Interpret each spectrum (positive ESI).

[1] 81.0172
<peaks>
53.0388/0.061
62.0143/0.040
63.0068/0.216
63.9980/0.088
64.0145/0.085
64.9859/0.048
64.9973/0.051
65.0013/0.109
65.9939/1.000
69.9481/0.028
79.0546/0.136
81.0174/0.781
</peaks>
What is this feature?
Mass differences fit H2O to 63.0068. Retention time: 66 s. CE 35.

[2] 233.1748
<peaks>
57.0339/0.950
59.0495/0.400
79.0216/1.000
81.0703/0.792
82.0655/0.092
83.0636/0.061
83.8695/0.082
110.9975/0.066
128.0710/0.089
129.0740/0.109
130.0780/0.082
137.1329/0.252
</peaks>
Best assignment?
Best ion formula, uncertain: C12H25O4+. Retention time: 66 s. CE 35.
Peak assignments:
- 57.0339 = C3H5O+
- 59.0495 = C3H7O+
- 81.0703 = C6H9+
- 137.1329 = C10H17+

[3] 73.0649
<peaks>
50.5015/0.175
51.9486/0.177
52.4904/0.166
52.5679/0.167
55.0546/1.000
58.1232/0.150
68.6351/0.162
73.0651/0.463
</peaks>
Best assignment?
Ion formula C4H9O+; adduct and structure open. Retention time: 68 s. CE 35.
Peak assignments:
- 55.0546 = C4H7+
- 73.0651 = precursor
Candidates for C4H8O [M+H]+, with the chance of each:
- 0.14 2-methylpropanal, CC(C)C=O
- 0.07 Butanone, CCC(C)=O
- 0.03 Butanal, CCCC=O
- 0.76 other

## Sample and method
Source: Vibrio cholerae
Mass spectrometer: Thermo Fusion Orbitrap
Sample: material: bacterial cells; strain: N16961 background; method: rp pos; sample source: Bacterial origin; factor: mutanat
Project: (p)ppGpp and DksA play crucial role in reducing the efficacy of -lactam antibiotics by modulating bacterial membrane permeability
